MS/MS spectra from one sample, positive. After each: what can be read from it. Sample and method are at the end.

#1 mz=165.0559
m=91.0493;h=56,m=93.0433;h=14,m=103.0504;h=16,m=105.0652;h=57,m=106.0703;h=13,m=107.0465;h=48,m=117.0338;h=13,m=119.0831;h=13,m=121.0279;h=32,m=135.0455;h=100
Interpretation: Tentative composition C9H9O3+. Some main peaks are unassigned, so the spectrum may be mixed. Observed at 141 s.

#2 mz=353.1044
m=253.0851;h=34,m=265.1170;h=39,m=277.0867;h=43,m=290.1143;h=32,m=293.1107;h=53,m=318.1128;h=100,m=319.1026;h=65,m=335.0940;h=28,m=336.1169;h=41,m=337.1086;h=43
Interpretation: Likely metal adduct ion. Observed at 145 s.

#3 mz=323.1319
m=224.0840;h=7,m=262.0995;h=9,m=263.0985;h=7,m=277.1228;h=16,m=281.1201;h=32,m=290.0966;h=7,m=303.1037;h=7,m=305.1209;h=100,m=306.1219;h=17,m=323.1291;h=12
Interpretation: Tentative composition C20H19O4+. Observed at 146 s.

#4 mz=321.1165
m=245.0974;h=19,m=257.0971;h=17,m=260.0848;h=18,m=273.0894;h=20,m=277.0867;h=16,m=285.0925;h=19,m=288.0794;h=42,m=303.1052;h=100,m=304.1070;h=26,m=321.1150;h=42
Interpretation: Tentative composition C20H17O4+. Observed at 150 s.
Peak formulas, by exact mass: 245.0974 C18H13O+; 257.0971 C19H13O+; 273.0894 C19H13O2+; 277.0867 C18H13O3+; 285.0925 C20H13O2+; 321.1150 C20H17O4+ (precursor)

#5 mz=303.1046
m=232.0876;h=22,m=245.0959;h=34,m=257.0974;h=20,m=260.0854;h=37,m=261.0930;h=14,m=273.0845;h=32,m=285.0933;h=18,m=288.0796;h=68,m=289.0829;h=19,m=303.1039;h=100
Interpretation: Tentative composition C20H15O3+. Observed at 150 s.
Peak formulas, by exact mass: 245.0959 C18H13O+; 257.0974 C19H13O+; 261.0930 C18H13O2+; 285.0933 C20H13O2+

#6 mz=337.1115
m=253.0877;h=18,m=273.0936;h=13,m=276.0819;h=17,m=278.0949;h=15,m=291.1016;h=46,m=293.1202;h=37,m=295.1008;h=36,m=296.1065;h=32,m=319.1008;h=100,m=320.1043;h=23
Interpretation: Tentative composition C20H17O5+. Observed at 152 s.

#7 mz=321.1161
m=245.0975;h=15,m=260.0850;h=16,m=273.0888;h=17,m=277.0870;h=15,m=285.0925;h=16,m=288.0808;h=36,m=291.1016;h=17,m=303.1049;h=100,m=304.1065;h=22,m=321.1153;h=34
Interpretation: Tentative composition C20H17O4+. Observed at 152 s.
Peak formulas, by exact mass: 245.0975 C18H13O+; 273.0888 C19H13O2+; 277.0870 C18H13O3+; 285.0925 C20H13O2+; 291.1016 C19H15O3+; 303.1049 C20H15O3+; 321.1153 C20H17O4+ (precursor)

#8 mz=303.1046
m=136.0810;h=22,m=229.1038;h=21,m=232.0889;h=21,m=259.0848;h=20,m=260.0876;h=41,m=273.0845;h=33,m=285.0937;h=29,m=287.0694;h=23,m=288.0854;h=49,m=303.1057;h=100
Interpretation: Precursor loses H2O to 285.0937, C2H2O3 to 229.1038. Observed at 157 s.

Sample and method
Species: Streptomyces sp. QL37
Acquired on: microTOF LC
Preparation in this study: Culture extracts diluted 1:10 and analysed by microTOF LC-MS; media controls diluted 1:10 or 1:100.
This injection: medium: R5 medium; genotype: overexpression of SARP under ermE promoter
Dataset: Streptomyces species QL37 standards
